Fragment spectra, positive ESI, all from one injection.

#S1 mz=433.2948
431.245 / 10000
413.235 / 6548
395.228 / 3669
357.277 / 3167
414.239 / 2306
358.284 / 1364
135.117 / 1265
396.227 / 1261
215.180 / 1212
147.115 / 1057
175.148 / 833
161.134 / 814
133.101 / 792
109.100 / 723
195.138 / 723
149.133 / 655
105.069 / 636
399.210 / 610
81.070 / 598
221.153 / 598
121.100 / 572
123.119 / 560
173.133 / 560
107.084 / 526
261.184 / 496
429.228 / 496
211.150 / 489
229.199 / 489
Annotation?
Composition C24H42NaO5+; not identified further. This ion alone may not settle the call. Much of the strong signal is not assigned to this ion. Retention time: 6.3 min.

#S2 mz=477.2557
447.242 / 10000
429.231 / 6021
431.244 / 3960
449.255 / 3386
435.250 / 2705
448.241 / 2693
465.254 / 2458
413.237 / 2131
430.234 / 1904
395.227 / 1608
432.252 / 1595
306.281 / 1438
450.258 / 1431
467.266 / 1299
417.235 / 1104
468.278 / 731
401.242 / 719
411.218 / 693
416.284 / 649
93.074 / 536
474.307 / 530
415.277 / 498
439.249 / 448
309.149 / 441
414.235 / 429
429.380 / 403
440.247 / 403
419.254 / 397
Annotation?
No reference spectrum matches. No formula scored well. Mass differences fit CO to 449.255, CH2O to 447.242, CH2O2 + H2O to 413.237. Retention time: 6.3 min.

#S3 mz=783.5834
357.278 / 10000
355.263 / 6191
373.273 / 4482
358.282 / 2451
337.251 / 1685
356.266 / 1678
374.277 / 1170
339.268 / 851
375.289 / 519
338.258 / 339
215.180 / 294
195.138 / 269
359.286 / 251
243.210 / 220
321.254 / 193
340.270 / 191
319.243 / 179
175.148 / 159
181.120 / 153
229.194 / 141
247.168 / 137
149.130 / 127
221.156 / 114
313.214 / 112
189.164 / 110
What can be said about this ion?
Tentatively CC(CCC(=O)O)C1CCC2C3C(O)CC4CC(OC(=O)CCC(C)C5CCC6C7C(O)CC8CC(O)CCC8(C)C7CC(O)C56C)CCC4(C)C3CCC12C or a related isomer (C48H78O8, [M+H]+). Retention time: 6.3 min.
Ranked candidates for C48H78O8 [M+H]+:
- 38% CC(CCC(=O)O)C1CCC2C3C(O)CC4CC(OC(=O)CCC(C)C5CCC6C7C(O)CC8CC(O)CCC8(C)C7CC(O)C56C)CCC4(C)C3CCC12C
- 10% CC(CCC(=O)OC1CCC2(C)C(C1)CC(O)C1C2CC(O)C2(C)C(C(C)CCC(=O)O)CCC12)C1CCC2C3CCC4CC(O)CCC4(C)C3CC(O)C12C
- 7% CC(CCC(=O)OC1CCC2(C)C(C1)CC(O)C1C2CC(O)C2(C)C(C(C)CCC(=O)O)CCC12)C1CCC2C3C(O)CC4CC(O)CCC4(C)C3CCC12C
- 45% not listed

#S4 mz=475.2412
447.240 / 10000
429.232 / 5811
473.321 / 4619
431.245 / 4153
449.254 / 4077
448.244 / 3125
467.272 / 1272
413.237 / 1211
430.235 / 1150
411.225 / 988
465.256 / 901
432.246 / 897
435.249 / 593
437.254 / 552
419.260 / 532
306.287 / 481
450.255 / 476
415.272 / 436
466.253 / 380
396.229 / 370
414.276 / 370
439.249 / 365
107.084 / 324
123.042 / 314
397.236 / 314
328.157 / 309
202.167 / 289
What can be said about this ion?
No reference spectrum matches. No formula scored well. Mass differences fit CO to 447.240, CH2O2 to 429.232. Retention time: 6.4 min.

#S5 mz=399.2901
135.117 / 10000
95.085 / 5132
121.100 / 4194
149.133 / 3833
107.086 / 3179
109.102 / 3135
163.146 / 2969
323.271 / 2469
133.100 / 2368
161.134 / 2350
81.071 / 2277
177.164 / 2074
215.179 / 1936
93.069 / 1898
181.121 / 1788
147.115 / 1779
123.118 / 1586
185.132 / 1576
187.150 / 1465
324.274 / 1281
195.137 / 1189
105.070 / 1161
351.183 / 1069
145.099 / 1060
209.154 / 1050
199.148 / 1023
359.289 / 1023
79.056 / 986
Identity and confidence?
[M+Na]+ of C24H40O3; probably Lithocholic acid, CC(CCC(=O)O)C1CCC2C3CCC4CC(O)CCC4(C)C3CCC12C or a near isomer. Likely class: Steroids and steroid derivatives. Retention time: 7.3 min.
Ranked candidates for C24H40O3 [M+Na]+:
- 48% Lithocholic acid, CC(CCC(=O)O)C1CCC2C3CCC4CC(O)CCC4(C)C3CCC12C
- 10% CC(CCC(=O)O)C1CCC2C3CCC4CCCCC4(C)C3C(O)CC12C
- 9% 7alpha-Hydroxy-5beta-cholan-24-oic Acid, CC(CCC(=O)O)C1CCC2C3C(O)CC4CCCCC4(C)C3CCC12C
- 4% CC(CCC(=O)O)C1CCC2C3CC(O)C4CCCCC4(C)C3CCC12C
- 4% CC(CCC(=O)O)C1CCC2C3CCC4CC(O)CCC4C3CCCC12C
- 25% not listed

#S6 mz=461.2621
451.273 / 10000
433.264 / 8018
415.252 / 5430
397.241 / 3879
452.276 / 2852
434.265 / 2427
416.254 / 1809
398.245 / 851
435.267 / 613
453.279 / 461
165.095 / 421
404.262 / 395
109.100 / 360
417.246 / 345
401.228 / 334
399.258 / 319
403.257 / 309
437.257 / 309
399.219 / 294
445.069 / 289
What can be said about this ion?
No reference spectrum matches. No formula scored well. Mass differences fit CO to 433.264, CH2O2 to 415.252, CH2O2 + H2O to 397.241. Retention time: 7.3 min.

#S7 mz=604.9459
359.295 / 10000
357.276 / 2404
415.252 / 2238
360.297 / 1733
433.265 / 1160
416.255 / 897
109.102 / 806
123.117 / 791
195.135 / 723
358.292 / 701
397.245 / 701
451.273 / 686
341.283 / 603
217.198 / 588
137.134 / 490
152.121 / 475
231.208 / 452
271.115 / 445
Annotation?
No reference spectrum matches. No formula scored well. Low-mass fragments fit 123.117 C9H15+, 109.102 C8H13+. Retention time: 7.3 min.

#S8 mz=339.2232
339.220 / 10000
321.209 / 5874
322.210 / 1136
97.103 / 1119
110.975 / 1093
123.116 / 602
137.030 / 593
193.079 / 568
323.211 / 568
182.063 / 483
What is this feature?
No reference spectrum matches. Tentative formulas, best first: C17H31N4OS+, score 0.47. Mass differences fit H2O to 321.209. Retention time: 7.6 min.

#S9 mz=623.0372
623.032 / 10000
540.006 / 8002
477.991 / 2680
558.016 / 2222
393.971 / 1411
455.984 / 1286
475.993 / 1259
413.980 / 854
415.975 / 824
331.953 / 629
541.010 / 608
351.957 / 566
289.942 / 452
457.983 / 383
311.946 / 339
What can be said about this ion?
Reads as inorganic or metal-containing ion. A better scan would help confirm this. Retention time: 9.0 min.

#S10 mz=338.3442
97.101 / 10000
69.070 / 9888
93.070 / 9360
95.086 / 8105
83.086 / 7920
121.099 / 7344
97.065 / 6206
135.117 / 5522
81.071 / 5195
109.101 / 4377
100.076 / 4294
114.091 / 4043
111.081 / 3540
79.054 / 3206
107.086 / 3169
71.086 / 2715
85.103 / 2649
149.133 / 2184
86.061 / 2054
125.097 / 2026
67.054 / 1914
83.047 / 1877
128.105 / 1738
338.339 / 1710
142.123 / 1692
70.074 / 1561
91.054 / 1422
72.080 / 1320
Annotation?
Tentatively the lipid FA 22:1 amide (C22H43NO, [M+H]+). Retention time: 9.9 min.

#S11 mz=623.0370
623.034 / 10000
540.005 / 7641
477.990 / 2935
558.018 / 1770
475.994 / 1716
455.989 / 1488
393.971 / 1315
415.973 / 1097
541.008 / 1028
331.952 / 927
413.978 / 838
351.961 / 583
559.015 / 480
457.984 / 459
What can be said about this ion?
Reads as inorganic or metal-containing ion. A better scan would help confirm this. Retention time: 10.1 min.

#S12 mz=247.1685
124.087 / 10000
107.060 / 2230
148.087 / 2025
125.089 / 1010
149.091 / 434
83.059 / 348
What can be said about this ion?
Tentative composition C12H19N6+. Retention time: 10.4 min.

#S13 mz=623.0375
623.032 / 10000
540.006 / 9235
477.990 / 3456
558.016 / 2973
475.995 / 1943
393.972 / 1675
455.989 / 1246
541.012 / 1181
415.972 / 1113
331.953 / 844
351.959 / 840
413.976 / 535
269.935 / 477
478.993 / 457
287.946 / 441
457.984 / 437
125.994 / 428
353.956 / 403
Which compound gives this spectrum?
Reads as inorganic or metal-containing ion. A better scan would help confirm this. Retention time: 10.6 min.

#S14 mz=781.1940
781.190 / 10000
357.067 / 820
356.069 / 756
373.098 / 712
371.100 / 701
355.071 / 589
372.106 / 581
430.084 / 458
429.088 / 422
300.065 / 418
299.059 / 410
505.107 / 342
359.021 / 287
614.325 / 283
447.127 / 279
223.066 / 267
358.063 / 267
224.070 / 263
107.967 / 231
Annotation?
Reads as siloxane background ion. A better scan would help confirm this. Retention time: 10.6 min.

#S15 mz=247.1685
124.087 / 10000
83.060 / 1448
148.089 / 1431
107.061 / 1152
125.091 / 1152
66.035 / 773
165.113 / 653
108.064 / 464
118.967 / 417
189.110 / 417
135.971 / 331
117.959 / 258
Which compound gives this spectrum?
Tentative composition C12H19N6+. Retention time: 11.0 min.

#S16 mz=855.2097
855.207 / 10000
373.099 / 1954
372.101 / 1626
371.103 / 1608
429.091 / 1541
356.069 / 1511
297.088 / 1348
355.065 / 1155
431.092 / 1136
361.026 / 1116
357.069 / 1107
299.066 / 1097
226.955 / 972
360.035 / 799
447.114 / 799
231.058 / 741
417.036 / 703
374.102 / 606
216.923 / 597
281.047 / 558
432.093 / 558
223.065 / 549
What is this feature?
Reads as siloxane background ion. A better scan would help confirm this. Retention time: 11.4 min.

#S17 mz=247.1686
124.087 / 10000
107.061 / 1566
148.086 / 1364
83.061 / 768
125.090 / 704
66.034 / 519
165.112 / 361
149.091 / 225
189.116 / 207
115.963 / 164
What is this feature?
Tentative composition C12H19N6+. Retention time: 11.5 min.

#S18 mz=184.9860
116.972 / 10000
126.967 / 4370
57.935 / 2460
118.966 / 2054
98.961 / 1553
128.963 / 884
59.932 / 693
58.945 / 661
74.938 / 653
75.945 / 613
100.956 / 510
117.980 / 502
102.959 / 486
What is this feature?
Reads as inorganic or metal-containing ion. Retention time: 12.3 min.

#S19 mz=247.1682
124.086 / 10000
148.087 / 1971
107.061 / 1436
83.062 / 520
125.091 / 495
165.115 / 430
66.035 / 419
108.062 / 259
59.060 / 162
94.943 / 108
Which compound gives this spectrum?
Tentative composition C12H19N6+. Retention time: 12.6 min.

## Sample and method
Source: Homo sapiens
Acquired on: maXis
Preparation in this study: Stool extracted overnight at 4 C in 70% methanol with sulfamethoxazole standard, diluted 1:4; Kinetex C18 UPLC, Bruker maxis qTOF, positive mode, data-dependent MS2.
Run details: material: feces; clinical group: Crohn's disease
Dataset: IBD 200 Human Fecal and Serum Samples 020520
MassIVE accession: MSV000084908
